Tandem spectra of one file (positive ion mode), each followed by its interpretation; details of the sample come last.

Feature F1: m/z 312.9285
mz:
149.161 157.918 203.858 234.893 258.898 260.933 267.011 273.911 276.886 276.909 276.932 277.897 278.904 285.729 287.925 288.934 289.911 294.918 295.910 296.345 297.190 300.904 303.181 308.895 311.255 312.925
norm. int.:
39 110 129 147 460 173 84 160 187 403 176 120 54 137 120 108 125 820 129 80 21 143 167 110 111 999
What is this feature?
Reads as inorganic or metal-containing ion. A better scan would help confirm this. Estimated probability 0.52. Retention 1.3 min.

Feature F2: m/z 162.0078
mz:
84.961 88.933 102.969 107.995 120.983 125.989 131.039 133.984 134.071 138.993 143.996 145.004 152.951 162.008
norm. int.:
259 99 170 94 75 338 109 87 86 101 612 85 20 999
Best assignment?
Reads as inorganic or metal-containing ion. Estimated probability 0.80. Retention 1.3 min.

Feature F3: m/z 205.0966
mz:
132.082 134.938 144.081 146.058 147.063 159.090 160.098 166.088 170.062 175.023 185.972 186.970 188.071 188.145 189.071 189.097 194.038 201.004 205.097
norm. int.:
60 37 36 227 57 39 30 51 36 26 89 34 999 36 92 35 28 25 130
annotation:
[C9H10N+ (*Cc1c[nH]c2ccccc12)] - - - - - - - - - - - [C11H10NO2+ (loss of NH3)] - - - - - [C11H13N2O2+ precursor]
What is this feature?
[M+H]+ of C11H12N2O2, probably Tryptophan, NC(Cc1c[nH]c2ccccc12)C(=O)O. Likely class: Indoles and derivatives. A better scan would help confirm this. Estimated probability 0.72. Retention 1.3 min.
Structure candidates for C11H12N2O2 [M+H]+, most likely first: Tryptophan, NC(Cc1c[nH]c2ccccc12)C(=O)O: 72%; other: 28%

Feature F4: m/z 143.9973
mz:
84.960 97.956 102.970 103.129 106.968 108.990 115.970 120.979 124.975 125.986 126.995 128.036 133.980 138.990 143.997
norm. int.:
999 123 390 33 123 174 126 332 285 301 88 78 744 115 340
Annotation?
Reads as inorganic or metal-containing ion. Estimated probability 0.80. Retention 1.3 min.

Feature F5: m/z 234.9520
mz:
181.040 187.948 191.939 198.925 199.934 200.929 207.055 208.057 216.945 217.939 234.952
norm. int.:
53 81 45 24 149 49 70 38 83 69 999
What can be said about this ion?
Reads as inorganic or metal-containing ion. A better scan would help confirm this. Estimated probability 0.78. Retention 1.4 min.

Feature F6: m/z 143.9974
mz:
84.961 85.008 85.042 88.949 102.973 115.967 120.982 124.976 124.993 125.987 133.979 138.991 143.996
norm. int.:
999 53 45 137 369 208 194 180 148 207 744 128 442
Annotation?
Reads as inorganic or metal-containing ion. Estimated probability 0.80. Retention 1.5 min.

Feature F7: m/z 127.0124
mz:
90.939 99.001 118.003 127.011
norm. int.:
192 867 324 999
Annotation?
Reads as inorganic or metal-containing ion. A better scan would help confirm this. Estimated probability 0.73. Retention 1.5 min.

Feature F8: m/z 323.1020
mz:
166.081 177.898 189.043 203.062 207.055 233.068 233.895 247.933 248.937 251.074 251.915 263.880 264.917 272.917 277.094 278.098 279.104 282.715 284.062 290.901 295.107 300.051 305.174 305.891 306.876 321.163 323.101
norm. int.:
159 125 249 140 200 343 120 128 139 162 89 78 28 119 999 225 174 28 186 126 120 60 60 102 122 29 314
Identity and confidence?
Best ion formula, uncertain: C18H15N2O4+. A better scan would help confirm this. Retention 1.5 min.

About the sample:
Source: Homo sapiens
Instrument: maXis
Study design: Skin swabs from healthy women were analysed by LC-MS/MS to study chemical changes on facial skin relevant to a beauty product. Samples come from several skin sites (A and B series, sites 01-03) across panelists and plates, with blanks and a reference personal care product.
Extract: ethanol-water 1:1
Material: facial skin swab
Clinical group: healthy
Method: C18 reverse phase, ESI positive, maXis
Project: Shiseido skin samples
Repository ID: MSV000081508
